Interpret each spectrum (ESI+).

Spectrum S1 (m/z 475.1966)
strong (>30%): 59.0497 [C3H7O+] 105.0336 [C7H5O+] 149.0599 [C9H9O2+] 163.0755 [C10H11O2+]
medium (5-30%): 89.0599 [C4H9O2+] 117.0911 [C6H13O2+] 149.0236 [C8H5O3+] 150.0633 164.0792 193.0861 [C11H13O3+]
Which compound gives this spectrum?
Tentatively O=C(OCCOCCOCCOCCOCCOC(=O)c1ccccc1)C(=O)c1ccccc1 or a related isomer (C25H30O9, [M+H]+). Estimated probability 0.50. Observed at 218 s.
Candidates for C25H30O9 [M+H]+, with the chance of each: O=C(OCCOCCOCCOCCOCCOC(=O)c1ccccc1)C(=O)c1ccccc1, p=0.16; not listed, p=0.84

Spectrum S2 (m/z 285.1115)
strong (>30%): 149.0599 [C9H9O2+] 163.0755 [C10H11O2+] 268.2635
medium (5-30%): 71.0859 [C5H11+] 81.0701 [C6H9+] 91.0543 [C7H7+] 95.0857 [C7H11+] 105.0336 [C7H5O+] 169.1225 238.2531
Best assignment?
Ion C17H17O4+, likely [M+H]+ of C17H16O4; structure open. Likely class: Benzene and substituted derivatives. Estimated probability 0.95. Observed at 218 s.
Candidates for C17H16O4 [M+H]+, with the chance of each: 2-(2-phenylacetyl)oxyethyl benzoate, O=C(Cc1ccccc1)OCCOC(=O)c1ccccc1, p=0.51; not listed, p=0.49

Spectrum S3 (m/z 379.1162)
strong (>30%): 379.1158 [C20H20NaO6+ (precursor)]
medium (5-30%): 81.0701 [C6H9+] 93.0700 [C7H9+] 99.0442 [C5H7O2+] 105.0336 [C7H5O+] 125.0962 [C8H13O+] 241.1437 264.2683
weak (<5%): 107.0855 [C8H11+] 109.1014 [C8H13+]
What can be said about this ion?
Best ion formula, uncertain: C20H20NaO6+. Estimated probability 0.56. Observed at 219 s.

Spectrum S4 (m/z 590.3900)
strong (>30%): 95.0857 [C7H11+] 125.0963 [C8H13O+] 137.0598 [C8H9O2+] 189.1123 [C9H17O4+] 227.1282 [C12H19O4+] 245.1387 [C12H21O5+]
medium (5-30%): 97.1014 [C7H13+] 123.0805 [C8H11O+] 203.1065 [C13H15O2+] 247.0599 [C13H11O5+]
What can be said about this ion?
Best ion formula, uncertain: C30H56NO10+. This ion alone may not settle the call. Estimated probability 0.64. Observed at 219 s.

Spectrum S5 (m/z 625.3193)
strong (>30%): 125.0963 [C8H13O+] 211.0943 [C9H16NaO4+] 227.1283 [C12H19O4+] 437.2153 625.3198 [C30H50NaO12+ (precursor)]
medium (5-30%): 97.1013 [C7H13+] 107.0857 [C8H11+] 142.9389 189.1125 [C9H17O4+] 438.2175
Which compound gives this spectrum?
Best ion formula, uncertain: C30H50NaO12+. Observed at 219 s.

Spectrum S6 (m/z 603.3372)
strong (>30%): 97.1013 [C7H13+] 125.0963 [C8H13O+] 189.1123 [C9H17O4+] 227.1281 [C12H19O4+] 397.2227 [C21H33O7+] 415.2332 [C21H35O8+]
medium (5-30%): 83.0858 [C6H11+] 107.0857 [C8H11+] 153.0912 [C9H13O2+] 171.1018 [C9H15O3+]
Annotation?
Best ion formula, uncertain: C30H51O12+. Observed at 220 s.

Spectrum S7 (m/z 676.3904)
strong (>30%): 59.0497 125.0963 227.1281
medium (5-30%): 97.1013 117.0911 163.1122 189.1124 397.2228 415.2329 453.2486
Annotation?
By mass alone: 97.1013 C7H13+, 59.0497 C3H7O+. Tentative formulas, best first: C33H58NO13+, score 0.20. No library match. Observed at 220 s.

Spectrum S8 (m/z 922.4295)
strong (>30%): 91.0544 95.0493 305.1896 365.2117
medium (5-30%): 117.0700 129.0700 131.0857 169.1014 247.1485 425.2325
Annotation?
By mass alone: 169.1014 C13H13+, 131.0857 C10H11+, 129.0700 C10H9+, 117.0700 C9H9+, 91.0544 C7H7+. No formula scored well. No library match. Observed at 220 s.

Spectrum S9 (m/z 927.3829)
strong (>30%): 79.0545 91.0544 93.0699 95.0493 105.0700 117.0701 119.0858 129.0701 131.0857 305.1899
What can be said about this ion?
By mass alone: 131.0857 C10H11+, 129.0701 C10H9+, 119.0858 C9H11+, 117.0701 C9H9+, 105.0700 C8H9+, 93.0699 C7H9+, 91.0544 C7H7+, 79.0545 C6H7+. No formula scored well. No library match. Observed at 220 s.

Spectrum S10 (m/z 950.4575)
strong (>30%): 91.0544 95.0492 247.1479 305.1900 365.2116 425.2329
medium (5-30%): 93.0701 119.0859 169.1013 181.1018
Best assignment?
By mass alone: 169.1013 C13H13+, 119.0859 C9H11+, 93.0701 C7H9+, 91.0544 C7H7+. No formula scored well. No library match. Observed at 220 s.

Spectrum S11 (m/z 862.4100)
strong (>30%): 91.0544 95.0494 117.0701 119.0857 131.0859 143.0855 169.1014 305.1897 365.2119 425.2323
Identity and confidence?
By mass alone: 169.1014 C13H13+, 143.0855 C11H11+, 131.0859 C10H11+, 119.0857 C9H11+, 117.0701 C9H9+, 91.0544 C7H7+. No formula scored well. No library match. Observed at 221 s.

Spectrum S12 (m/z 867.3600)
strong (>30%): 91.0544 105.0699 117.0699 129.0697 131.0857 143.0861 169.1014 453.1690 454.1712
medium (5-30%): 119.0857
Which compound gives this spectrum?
By mass alone: 169.1014 C13H13+, 143.0861 C11H11+, 131.0857 C10H11+, 129.0697 C10H9+, 119.0857 C9H11+, 117.0699 C9H9+, 105.0699 C8H9+, 91.0544 C7H7+. No formula scored well. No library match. Observed at 221 s.

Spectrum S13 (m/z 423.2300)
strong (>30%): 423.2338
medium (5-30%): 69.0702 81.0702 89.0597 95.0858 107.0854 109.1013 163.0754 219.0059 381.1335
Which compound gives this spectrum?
By mass alone: 109.1013 C8H13+, 107.0854 C8H11+, 95.0858 C7H11+, 89.0597 C4H9O2+, 81.0702 C6H9+, 69.0702 C5H9+. No formula scored well. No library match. Observed at 222 s.

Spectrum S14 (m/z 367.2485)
strong (>30%): 141.0911 [C8H13O2+] 149.0599 [C9H9O2+] 180.9898 275.2006 [C18H27O2+ (loss of C3H8O3)] 293.2108 [C18H29O3+ (loss of C3H6O2)]
medium (5-30%): 113.0962 [C7H13O+] 151.1119 [C10H15O+] 162.9792 163.0756 [C10H11O2+] 367.2480 [C21H35O5+ (precursor)]
Best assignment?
Ion C21H35O5+, likely [M+H]+ of C21H34O5; structure open. A better scan would help confirm this. Estimated probability 0.78. Observed at 224 s.

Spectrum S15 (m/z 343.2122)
strong (>30%): 60.0449 67.0546 [C5H7+] 71.0859 [C5H11+] 95.0857 [C7H11+] 99.0806 [C6H11O+] 109.1013 [C8H13+] 137.0962 [C9H13O+] 155.1069 [C9H15O2+] 163.0757 [C10H11O2+] 189.1123 [C9H17O4+]
Which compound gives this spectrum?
Ion C18H31O6+, likely [M+H]+ of C18H30O6; structure open. Estimated probability 0.84. Observed at 224 s.

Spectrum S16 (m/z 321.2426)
strong (>30%): 81.0702 [C6H9+] 84.0446 95.0855 [C7H11+] 107.0855 [C8H11+] 123.1179 [C9H15+] 124.1205 165.1276 [C11H17O+] 261.2210 [C18H29O+ (loss of C2H4O2)] 303.2316 [C20H31O2+ (loss of H2O)] 321.2418 [C20H33O3+ (precursor)]
Identity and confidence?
Ion C20H33O3+, likely [M+H]+ of C20H32O3; structure open. Estimated probability 0.83. Observed at 224 s.

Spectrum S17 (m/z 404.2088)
strong (>30%): 97.1013 [C7H13+] 125.0962 [C8H13O+] 163.0756 [C10H11O2+] 179.0704 [C10H11O3+] 189.1123 [C9H17O4+] 369.2270 387.2387
medium (5-30%): 201.1486 [C11H21O3+] 227.1278 [C12H19O4+] 370.2309
Best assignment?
Best ion formula, uncertain: C22H30NO6+. A better scan would help confirm this. Estimated probability 0.60. Observed at 224 s.

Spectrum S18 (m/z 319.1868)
strong (>30%): 55.0548 [C4H7+] 56.0500 [C3H6N+] 83.0494 [C5H7O+] 84.0446 [C4H6NO+] 86.0602 [C4H8NO+] 89.0235 [C3H5O3+] 122.1091 123.1170 [C9H15+] 125.0962 [C8H13O+] 170.1177 [C9H16NO2+]
What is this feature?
Ion C14H27N2O6+, likely [M+NH4]+ of C14H23NO6; structure open. This ion alone may not settle the call. Estimated probability 0.81. Observed at 225 s.

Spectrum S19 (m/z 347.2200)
strong (>30%): 69.0703 [C5H9+] 81.0701 [C6H9+] 95.0855 [C7H11+] 97.1012 [C7H13+] 109.1012 [C8H13+] 113.0961 [C7H13O+] 121.1012 [C9H13+] 293.2113 [C18H29O3+ (loss of CH3NaO)] 313.2364 347.2206 [C19H32NaO4+ (precursor)]
Which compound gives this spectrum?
Ion C19H32NaO4+, likely [M+Na]+ of C19H32O4; structure open. A better scan would help confirm this. Estimated probability 0.75. Observed at 225 s.

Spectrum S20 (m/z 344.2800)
strong (>30%): 60.0449 [C2H6NO+] 308.2942
medium (5-30%): 67.0546 [C5H7+] 81.0701 [C6H9+] 95.0856 [C7H11+] 109.1013 [C8H13+] 119.0855 [C9H11+] 137.0961 [C9H13O+] 151.0755 [C9H11O2+] 163.0755 [C10H11O2+]
What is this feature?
Best ion formula, uncertain: C19H38NO4+. Estimated probability 0.59. Observed at 225 s.

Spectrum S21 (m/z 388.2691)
strong (>30%): 59.0497 [C3H7O+] 93.0699 [C7H9+]
medium (5-30%): 81.0701 [C6H9+] 89.0597 [C4H9O2+] 91.0544 [C7H7+] 109.1013 [C8H13+] 111.0806 [C7H11O+] 123.0804 [C8H11O+] 125.0962 [C8H13O+] 189.1118 [C9H17O4+]
Best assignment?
Ion C20H38NO6+, likely [M+NH4]+ of C20H34O6; structure open. Estimated probability 0.82. Observed at 226 s.

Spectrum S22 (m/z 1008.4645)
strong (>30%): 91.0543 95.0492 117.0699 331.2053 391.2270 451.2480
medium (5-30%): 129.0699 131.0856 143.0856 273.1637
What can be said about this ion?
By mass alone: 143.0856 C11H11+, 131.0856 C10H11+, 129.0699 C10H9+, 117.0699 C9H9+, 91.0543 C7H7+. No formula scored well. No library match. Observed at 226 s.

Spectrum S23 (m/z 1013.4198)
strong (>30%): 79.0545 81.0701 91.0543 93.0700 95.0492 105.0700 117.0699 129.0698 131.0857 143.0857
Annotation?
By mass alone: 143.0857 C11H11+, 131.0857 C10H11+, 129.0698 C10H9+, 117.0699 C9H9+, 105.0700 C8H9+, 93.0700 C7H9+, 91.0543 C7H7+, 81.0701 C6H9+, 79.0545 C6H7+. No formula scored well. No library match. Observed at 226 s.

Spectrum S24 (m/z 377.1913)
strong (>30%): 105.0336 [C7H5O+] 118.0499 [C4H8NO3+] 121.0284 [C7H5O2+] 163.0755 [C10H11O2+] 179.0703 [C10H11O3+]
medium (5-30%): 84.0446 [C4H6NO+] 123.1169 [C9H15+] 125.0962 [C8H13O+] 164.0789 201.1484 [C11H21O3+]
What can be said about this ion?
Best ion formula, uncertain: C16H29N2O8+. This spectrum alone may not be enough to confirm it. Estimated probability 0.55. Observed at 226 s.

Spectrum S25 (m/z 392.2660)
strong (>30%): 149.0235 [C8H5O3+] 357.2286 [C19H33O6+ (loss of H2O + NH3)]
medium (5-30%): 57.0704 [C4H9+] 71.0858 [C5H11+] 83.0857 [C6H11+] 85.0286 [C4H5O2+] 163.0755 [C10H11O2+] 175.0967 [C8H15O4+] 201.1486 [C11H21O3+] 213.1120 [C11H17O4+]
Which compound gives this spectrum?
Best ion formula, uncertain: C19H38NO7+. Observed at 226 s.

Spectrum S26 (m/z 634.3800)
strong (>30%): 97.1012 [C7H13+] 125.0962 [C8H13O+] 189.1121 [C9H17O4+] 227.1280 [C12H19O4+] 241.1435 [C13H21O4+] 411.2379 [C22H35O7+] 429.2491 [C22H37O8+]
medium (5-30%): 139.1121 [C9H15O+] 203.1275 [C10H19O4+] 415.2328 [C21H35O8+]
Best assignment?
Best ion formula, uncertain: C31H56NO12+. Observed at 227 s.

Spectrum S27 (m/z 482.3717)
strong (>30%): 57.0340 [C3H5O+] 59.0496 [C3H7O+] 157.1225 [C9H17O2+]
medium (5-30%): 81.0701 [C6H9+] 95.0856 [C7H11+] 99.0805 [C6H11O+] 115.0755 [C6H11O2+] 125.0961 [C8H13O+] 126.0218 184.0734 [C9H12O4+•]
Best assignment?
Ion C24H52NO8+, likely [M+NH4]+ of C24H48O8; structure open. Estimated probability 0.83. Observed at 227 s.
Candidates for C24H48O8 [M+NH4]+, with the chance of each: C=CCOCC(C)OCC(C)OCC(C)OCC(C)OCC(C)OCC(C)OCC(C)O (in silico), p=0.10; 1,5,9,13,17,21,25,29-octaoxacyclodotriacontane, C1COCCCOCCCOCCCOCCCOCCCOCCCOCCCOC1, p=0.08; not listed, p=0.82

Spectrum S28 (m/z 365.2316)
strong (>30%): 193.1224 [C12H17O2+] 365.2307 [C19H34NaO5+ (precursor)]
medium (5-30%): 71.0859 [C5H11+] 99.0805 [C6H11O+] 138.0551 194.1260 197.1902 [C13H25O+] 211.0941 [C9H16NaO4+] 249.1464 [C13H22NaO3+] 291.1946
Which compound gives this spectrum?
Best ion formula, uncertain: C19H34NaO5+. This ion alone may not settle the call. Estimated probability 0.74. Observed at 228 s.

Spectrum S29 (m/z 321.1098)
strong (>30%): 321.1096 [C15H22KO5+ (precursor)]
medium (5-30%): 95.0857 [C7H11+] 149.0600 [C9H9O2+]
weak (<5%): 81.0699 [C6H9+] 89.0234 [C3H5O3+] 93.0699 [C7H9+] 99.0805 [C6H11O+] 109.1012 [C8H13+] 139.0753 [C8H11O2+] 197.1902
Annotation?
Best ion formula, uncertain: C15H22KO5+. Estimated probability 0.81. Observed at 228 s.

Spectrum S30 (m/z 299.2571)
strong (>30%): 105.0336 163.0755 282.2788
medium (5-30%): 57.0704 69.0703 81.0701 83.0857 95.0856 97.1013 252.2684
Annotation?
Best ion formula, uncertain: C18H35O3+. Observed at 228 s.

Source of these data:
Source: Homo sapiens
Mass spectrometer: Q Exactive
Study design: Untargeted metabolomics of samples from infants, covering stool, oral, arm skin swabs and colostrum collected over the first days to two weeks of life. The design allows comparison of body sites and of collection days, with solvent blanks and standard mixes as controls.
Material: feces
Extract: ethanol-water (9:1)
Method: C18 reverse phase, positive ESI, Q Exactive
Time: day 3
Keywords: SEED, untargeted metabolomics, fecal
